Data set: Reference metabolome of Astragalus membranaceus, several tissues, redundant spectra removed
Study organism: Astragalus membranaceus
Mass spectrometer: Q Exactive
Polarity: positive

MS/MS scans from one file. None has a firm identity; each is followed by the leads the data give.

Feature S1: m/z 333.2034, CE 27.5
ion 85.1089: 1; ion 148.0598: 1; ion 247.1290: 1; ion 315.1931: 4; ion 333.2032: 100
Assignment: Mass differences fit H2O to 315.1931. Best ion formula, uncertain: C18H30NaO4+. Confidence 0.89.

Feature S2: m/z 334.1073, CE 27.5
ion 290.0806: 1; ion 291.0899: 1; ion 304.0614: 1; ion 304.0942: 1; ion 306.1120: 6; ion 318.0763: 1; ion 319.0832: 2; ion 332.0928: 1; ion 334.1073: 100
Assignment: Mass differences fit CO to 306.1120. Assigned ions: 318.0763 C19H12NO4+, 306.1120 C19H16NO3+, 304.0614 C18H10NO4+. Likely formula C20H16NO4 ([M]+, ion C20H16NO4+). Confidence 0.83.
Candidates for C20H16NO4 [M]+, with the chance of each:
0.12 Worenine, Cc1c2[n+](cc3cc4c(cc13)OCO4)CCc1cc3c(cc1-2)OCO3
0.03 C[n+]1cc2c3c(ccc2c2c1-c1cc4c(cc1CC2)OCO4)OCO3 (in silico)
0.85 something else

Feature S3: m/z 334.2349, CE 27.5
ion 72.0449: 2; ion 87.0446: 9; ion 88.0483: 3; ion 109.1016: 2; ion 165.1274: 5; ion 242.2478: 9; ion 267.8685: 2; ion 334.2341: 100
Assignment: Small ions: 165.1274 C11H17O+, 109.1016 C8H13+, 87.0446 C4H7O2+. No formula scored well. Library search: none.

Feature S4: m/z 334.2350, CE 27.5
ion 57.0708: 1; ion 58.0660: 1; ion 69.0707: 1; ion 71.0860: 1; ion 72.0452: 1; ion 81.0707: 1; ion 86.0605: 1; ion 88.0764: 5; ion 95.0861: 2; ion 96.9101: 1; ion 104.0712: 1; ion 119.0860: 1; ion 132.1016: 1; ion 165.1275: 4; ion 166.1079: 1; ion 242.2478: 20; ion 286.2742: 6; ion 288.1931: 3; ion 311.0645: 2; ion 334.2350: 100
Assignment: Mass differences fit C2H6O to 288.1931. Small ions: 165.1275 C11H17O+, 95.0861 C7H11+, 88.0764 C4H10NO+. No formula scored well. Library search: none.

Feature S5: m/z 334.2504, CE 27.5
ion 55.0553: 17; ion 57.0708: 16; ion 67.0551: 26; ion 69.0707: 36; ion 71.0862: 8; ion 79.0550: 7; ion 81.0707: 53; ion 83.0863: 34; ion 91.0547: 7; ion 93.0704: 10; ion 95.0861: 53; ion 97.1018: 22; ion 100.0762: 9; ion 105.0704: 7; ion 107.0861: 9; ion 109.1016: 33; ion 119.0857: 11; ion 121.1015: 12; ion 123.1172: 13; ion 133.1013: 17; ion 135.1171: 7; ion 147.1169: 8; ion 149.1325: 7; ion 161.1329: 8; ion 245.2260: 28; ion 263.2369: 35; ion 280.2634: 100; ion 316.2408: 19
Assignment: Mass differences fit H2O to 316.2408. Small ions: 109.1016 C8H13+, 95.0861 C7H11+, 83.0863 C6H11+. No formula scored well. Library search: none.

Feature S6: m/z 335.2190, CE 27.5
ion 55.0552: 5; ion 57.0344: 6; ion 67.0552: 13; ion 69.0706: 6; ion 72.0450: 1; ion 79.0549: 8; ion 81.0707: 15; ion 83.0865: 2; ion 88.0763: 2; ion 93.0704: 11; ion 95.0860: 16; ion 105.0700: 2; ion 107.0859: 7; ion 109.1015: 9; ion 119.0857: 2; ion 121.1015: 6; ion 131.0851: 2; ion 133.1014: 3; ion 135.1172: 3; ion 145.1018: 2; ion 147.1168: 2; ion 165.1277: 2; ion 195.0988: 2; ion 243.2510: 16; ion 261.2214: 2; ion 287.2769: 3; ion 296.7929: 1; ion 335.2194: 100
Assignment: Likely formula C18H32O4 ([M+Na]+, ion C18H32NaO4+). Confidence 0.74.

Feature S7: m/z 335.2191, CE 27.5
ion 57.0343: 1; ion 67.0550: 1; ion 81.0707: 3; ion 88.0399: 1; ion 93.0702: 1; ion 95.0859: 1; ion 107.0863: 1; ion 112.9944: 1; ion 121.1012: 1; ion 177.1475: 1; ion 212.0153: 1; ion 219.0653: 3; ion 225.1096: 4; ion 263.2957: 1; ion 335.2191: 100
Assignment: Fragment formulas: 225.1096 C10H18NaO4+, 95.0859 C7H11+, 81.0707 C6H9+. Best ion formula, uncertain: C18H32NaO4+. Confidence 0.65.

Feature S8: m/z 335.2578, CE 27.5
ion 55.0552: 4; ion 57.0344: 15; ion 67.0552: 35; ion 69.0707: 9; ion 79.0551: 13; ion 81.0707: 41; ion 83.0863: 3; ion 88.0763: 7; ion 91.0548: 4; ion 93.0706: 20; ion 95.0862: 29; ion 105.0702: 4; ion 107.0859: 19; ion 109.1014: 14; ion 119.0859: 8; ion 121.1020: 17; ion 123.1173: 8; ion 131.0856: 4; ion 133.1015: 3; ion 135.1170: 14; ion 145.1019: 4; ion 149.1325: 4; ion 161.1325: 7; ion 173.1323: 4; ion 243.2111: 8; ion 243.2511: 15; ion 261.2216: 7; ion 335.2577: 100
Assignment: Tentatively the lipid MG 18:3 (C21H36O4, [M+H-H2O]+). Confidence 0.58.

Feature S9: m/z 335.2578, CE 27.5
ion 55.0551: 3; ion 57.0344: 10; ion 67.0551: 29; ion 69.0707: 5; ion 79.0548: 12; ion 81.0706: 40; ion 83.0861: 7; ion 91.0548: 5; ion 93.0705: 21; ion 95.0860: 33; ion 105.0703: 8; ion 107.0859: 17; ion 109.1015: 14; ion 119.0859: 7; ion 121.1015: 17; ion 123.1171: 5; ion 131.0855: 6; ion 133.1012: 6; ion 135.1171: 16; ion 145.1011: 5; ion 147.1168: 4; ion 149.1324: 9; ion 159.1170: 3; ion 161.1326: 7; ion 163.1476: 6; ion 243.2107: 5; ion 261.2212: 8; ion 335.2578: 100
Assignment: Assigned ions: 95.0860 C7H11+, 81.0706 C6H9+, 67.0551 C5H7+. Tentatively the lipid MG 18:3 (C21H36O4, [M+H-H2O]+). Confidence 0.59.

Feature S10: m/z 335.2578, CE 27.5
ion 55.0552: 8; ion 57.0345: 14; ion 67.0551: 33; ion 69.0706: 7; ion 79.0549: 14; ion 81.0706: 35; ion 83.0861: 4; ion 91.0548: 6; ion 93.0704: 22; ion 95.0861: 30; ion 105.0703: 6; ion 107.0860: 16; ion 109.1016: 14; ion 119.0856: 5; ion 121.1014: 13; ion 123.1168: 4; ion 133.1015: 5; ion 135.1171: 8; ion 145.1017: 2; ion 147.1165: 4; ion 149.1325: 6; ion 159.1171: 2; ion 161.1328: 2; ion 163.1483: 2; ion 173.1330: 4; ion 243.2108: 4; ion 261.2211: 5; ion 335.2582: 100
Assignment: Tentatively the lipid MG 18:3 (C21H36O4, [M+H-H2O]+). Confidence 0.60.

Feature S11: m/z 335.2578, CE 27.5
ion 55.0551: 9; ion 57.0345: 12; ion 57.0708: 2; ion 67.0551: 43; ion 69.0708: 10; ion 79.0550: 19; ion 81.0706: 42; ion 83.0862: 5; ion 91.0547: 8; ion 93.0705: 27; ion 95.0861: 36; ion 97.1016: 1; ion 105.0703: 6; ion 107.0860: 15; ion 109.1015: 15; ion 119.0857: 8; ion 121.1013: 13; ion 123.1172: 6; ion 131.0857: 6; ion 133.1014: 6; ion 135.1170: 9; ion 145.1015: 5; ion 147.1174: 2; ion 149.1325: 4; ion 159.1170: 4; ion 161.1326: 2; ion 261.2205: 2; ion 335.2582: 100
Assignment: Assigned ions: 81.0706 C6H9+, 67.0551 C5H7+. Tentatively the lipid MG 18:3 (C21H36O4, [M+H-H2O]+). Confidence 0.60.

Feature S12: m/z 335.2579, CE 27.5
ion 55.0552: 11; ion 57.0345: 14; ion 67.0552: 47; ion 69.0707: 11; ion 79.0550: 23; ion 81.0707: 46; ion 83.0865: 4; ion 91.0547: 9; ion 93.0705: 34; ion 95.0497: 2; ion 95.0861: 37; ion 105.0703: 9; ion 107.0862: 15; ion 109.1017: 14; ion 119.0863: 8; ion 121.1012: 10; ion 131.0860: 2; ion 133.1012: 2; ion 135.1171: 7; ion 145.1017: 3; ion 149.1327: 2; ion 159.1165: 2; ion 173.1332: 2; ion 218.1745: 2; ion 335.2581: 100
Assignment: Tentatively the lipid MG 18:3 (C21H36O4, [M+H-H2O]+). Confidence 0.59.

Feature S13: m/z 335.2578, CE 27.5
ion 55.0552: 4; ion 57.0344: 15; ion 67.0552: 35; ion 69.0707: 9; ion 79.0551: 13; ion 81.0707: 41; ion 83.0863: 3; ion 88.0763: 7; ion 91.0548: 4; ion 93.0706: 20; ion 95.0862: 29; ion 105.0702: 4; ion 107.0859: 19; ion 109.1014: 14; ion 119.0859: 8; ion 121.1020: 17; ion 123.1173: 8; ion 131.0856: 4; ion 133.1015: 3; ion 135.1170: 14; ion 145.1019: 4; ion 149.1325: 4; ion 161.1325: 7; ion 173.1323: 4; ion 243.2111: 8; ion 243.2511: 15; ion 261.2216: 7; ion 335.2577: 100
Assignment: Fragments: 95.0862 C7H11+, 81.0707 C6H9+, 67.0552 C5H7+. Tentatively the lipid MG 18:3 (C21H36O4, [M+H-H2O]+). Confidence 0.58.

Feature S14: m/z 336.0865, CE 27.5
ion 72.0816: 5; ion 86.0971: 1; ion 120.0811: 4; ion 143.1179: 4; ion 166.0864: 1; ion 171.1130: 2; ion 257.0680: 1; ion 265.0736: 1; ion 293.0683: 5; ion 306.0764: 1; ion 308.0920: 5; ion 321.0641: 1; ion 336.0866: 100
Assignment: Mass differences fit CO to 308.0920, CH2O to 306.0764. Best ion formula, uncertain: C19H14NO5+.

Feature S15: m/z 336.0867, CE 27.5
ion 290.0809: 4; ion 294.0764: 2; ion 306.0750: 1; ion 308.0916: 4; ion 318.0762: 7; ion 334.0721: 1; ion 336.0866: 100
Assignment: Mass differences fit H2O to 318.0762, CO to 308.0916, C2H2O to 294.0764, CH2O2 to 290.0809. Main product ions: 318.0762 C19H12NO4+, 308.0916 C18H14NO4+. Likely formula C19H13NO5 ([M+H]+, ion C19H14NO5+). Confidence 0.78.
Candidates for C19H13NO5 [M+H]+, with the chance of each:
0.10 O=Cc1c2c3c(cc4c(c3c3c5c(ccc13)OCO5)OCO4)CCN2
0.90 something else

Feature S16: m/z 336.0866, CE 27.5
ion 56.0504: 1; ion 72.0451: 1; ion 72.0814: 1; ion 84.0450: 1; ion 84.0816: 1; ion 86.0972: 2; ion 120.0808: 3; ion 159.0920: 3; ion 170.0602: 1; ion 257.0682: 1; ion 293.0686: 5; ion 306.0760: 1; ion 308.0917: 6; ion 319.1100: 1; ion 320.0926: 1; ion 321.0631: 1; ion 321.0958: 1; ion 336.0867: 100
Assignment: Mass differences fit CO to 308.0917, CH2O to 306.0760. Fragment formulas: 308.0917 C18H14NO4+, 306.0760 C18H12NO4+, 170.0602 C11H8NO+, 72.0451 C3H6NO+. Best ion formula, uncertain: C19H14NO5+. Confidence 0.75.

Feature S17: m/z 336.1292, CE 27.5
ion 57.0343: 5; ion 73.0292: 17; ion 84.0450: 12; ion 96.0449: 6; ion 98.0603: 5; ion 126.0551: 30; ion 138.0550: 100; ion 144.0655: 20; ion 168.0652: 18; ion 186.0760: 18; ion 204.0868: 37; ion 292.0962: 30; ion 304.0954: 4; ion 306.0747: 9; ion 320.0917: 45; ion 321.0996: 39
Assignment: Mass differences fit C5H8O4 to 204.0868. Small ions: 144.0655 C6H10NO3+, 138.0550 C7H8NO2+, 126.0551 C6H8NO2+. No formula scored well. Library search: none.

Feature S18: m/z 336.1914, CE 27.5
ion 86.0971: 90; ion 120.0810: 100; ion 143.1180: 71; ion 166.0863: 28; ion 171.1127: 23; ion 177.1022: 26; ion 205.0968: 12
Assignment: Main product ions: 166.0863 C9H12NO2+, 143.1180 C7H15N2O+, 120.0810 C8H10N+, 86.0971 C5H12N+. [M+H]+ of C17H25N3O4; a weak lead is Gly-Leu-Phe, CC(C)CC(NC(=O)CN)C(=O)NC(Cc1ccccc1)C(=O)O or something close to it. Confidence 0.52.
Candidates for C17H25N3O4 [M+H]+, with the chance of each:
0.29 Gly-Leu-Phe, CC(C)CC(NC(=O)CN)C(=O)NC(Cc1ccccc1)C(=O)O
0.05 Gly-Phe-Leu, CC(C)CC(NC(=O)C(Cc1ccccc1)NC(=O)CN)C(=O)O
0.05 Gly-Phe-Ile, CCC(C)C(NC(=O)C(Cc1ccccc1)NC(=O)CN)C(=O)O
0.05 Gly-Ile-Phe, CCC(C)C(NC(=O)CN)C(=O)NC(Cc1ccccc1)C(=O)O
0.56 something else

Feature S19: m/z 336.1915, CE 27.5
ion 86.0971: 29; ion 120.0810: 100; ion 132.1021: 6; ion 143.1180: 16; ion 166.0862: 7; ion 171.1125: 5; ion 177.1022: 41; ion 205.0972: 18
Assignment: [M+H]+ of C17H25N3O4; a weak lead is Gly-Leu-Phe, CC(C)CC(NC(=O)CN)C(=O)NC(Cc1ccccc1)C(=O)O or something close to it. Confidence 0.52.
Candidates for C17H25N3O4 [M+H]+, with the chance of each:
0.29 Gly-Leu-Phe, CC(C)CC(NC(=O)CN)C(=O)NC(Cc1ccccc1)C(=O)O
0.05 Gly-Phe-Leu, CC(C)CC(NC(=O)C(Cc1ccccc1)NC(=O)CN)C(=O)O
0.05 Gly-Phe-Ile, CCC(C)C(NC(=O)C(Cc1ccccc1)NC(=O)CN)C(=O)O
0.05 Gly-Ile-Phe, CCC(C)C(NC(=O)CN)C(=O)NC(Cc1ccccc1)C(=O)O
0.56 something else
